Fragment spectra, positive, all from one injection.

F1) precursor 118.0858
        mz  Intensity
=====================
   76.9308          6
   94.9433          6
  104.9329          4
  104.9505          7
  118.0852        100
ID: Ion formula probably C5H12NO2+. Retention 5.3 min.

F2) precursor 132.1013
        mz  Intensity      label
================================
   86.0974        100 C5H12N+ loss of CH2O2
   87.1013          9
   91.0153          9
   97.0158         14
  111.0164          5
  113.9620         18
  119.9468         10
  120.0244         11
  123.9675         13
  132.1004         72 C6H14NO2+ (precursor)
ID: Tentatively Leucine, CC(C)CC(N)C(=O)O or a related isomer (C6H13NO2, [M+H]+). Likely class: Carboxylic acids and derivatives. A better scan would help confirm this. Confidence 0.51. Retention 4.7 min.
Chance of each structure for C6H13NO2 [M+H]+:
Leucine, CC(C)CC(N)C(=O)O 0.51
Isoleucine, CCC(C)C(N)C(=O)O 0.06
something else 0.43

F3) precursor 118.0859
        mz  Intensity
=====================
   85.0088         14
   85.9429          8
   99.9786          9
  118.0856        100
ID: Ion formula probably C5H12NO2+. Retention 4.8 min.

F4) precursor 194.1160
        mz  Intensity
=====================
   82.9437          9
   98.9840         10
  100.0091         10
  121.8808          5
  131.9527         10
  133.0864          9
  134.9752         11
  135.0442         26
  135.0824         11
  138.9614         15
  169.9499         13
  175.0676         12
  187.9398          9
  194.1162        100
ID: Ion formula probably C11H16NO2+. A better scan would help confirm this. Retention 4.7 min.

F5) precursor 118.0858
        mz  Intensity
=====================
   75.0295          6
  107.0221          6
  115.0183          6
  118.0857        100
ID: Ion formula probably C5H12NO2+. Retention 6.4 min.

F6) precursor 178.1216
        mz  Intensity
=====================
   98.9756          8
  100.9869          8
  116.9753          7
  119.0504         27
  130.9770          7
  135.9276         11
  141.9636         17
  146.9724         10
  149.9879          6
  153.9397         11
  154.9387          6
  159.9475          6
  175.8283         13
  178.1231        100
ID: Ion formula C11H16NO+; adduct and structure open. A better scan would help confirm this. Retention 5.4 min.

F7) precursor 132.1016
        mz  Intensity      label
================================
   86.0964        100 C5H12N+ loss of CH2O2
  106.0173         17
  111.0183         25
  115.9596          7
  116.9708          9
  121.9648          6
  132.1004         96 C6H14NO2+ (precursor)
ID: Tentatively Leucine, CC(C)CC(N)C(=O)O or a related isomer (C6H13NO2, [M+H]+). Likely class: Carboxylic acids and derivatives. A better scan would help confirm this. Confidence 0.52. Retention 5.8 min.
Chance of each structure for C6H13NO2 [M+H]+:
Leucine, CC(C)CC(N)C(=O)O 0.52
Isoleucine, CCC(C)C(N)C(=O)O 0.06
something else 0.42

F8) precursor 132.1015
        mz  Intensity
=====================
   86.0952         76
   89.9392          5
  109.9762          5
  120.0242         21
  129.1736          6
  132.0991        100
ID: Neutral losses: CH2O2 to 86.0952. Ranked ion formulas (unconfirmed): C6H14NO2+, score 0.24. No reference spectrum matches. Retention 6.3 min.

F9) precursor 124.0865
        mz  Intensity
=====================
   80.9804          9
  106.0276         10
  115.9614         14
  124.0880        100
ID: Ion formula probably C6H10N3+. A better scan would help confirm this. Retention 6.2 min.

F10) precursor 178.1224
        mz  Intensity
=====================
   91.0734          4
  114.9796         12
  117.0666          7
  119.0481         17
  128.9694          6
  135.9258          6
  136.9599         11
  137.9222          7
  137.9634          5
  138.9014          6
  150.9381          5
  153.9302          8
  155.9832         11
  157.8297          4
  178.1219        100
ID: Ion formula probably C11H16NO+. Retention 6.0 min.

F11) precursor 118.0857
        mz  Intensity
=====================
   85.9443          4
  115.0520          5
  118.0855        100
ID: Ion formula probably C5H12NO2+. A better scan would help confirm this. Retention 4.2 min.

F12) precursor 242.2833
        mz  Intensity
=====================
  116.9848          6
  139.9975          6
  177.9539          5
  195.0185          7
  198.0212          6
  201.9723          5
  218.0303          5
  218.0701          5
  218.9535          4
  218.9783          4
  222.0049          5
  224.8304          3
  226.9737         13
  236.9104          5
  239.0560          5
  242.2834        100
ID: Ion formula C16H36N+; adduct and structure open. A better scan would help confirm this. Retention 4.5 min.

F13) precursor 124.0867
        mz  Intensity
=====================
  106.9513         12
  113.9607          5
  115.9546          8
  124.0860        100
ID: Ion formula probably C6H10N3+. A better scan would help confirm this. Retention 5.7 min.

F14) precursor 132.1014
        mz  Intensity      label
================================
   78.9993          8
   86.0957        100 C5H12N+ loss of CH2O2
   88.0030          7
  106.0157          6
  107.0108          7
  111.0016          5
  111.0211          6
  114.9775          7
  115.0400          6
  121.9644          6
  123.9655          4
  132.1007         53 C6H14NO2+ (precursor)
ID: Tentatively Leucine, CC(C)CC(N)C(=O)O or a related isomer (C6H13NO2, [M+H]+). Likely class: Carboxylic acids and derivatives. A better scan would help confirm this. Confidence 0.57. Retention 5.2 min.
Chance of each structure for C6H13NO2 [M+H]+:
Leucine, CC(C)CC(N)C(=O)O 0.57
Isoleucine, CCC(C)C(N)C(=O)O 0.08
something else 0.35

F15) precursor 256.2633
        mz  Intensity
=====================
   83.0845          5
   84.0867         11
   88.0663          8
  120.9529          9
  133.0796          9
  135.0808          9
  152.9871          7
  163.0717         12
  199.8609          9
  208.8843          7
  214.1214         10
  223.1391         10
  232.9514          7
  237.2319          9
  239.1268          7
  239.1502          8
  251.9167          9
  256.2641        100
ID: Ion formula probably C16H34NO+. A better scan would help confirm this. Retention 6.5 min.

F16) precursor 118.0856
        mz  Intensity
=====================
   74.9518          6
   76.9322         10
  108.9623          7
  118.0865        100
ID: Ion formula probably C5H12NO2+. A better scan would help confirm this. Retention 5.9 min.

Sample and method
Instrument: maXis
Run type: blank
Study: CalTech murine model autism study
Repository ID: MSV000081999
